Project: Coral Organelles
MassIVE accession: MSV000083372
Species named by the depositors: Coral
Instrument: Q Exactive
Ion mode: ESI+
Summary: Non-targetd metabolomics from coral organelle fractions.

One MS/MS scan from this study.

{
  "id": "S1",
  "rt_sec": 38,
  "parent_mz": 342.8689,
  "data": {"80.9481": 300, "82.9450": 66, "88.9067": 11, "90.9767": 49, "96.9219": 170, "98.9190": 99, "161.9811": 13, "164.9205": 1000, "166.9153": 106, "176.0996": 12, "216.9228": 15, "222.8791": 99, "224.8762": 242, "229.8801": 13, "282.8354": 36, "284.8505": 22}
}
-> Reads as inorganic or metal-containing ion. Estimated probability 0.80.
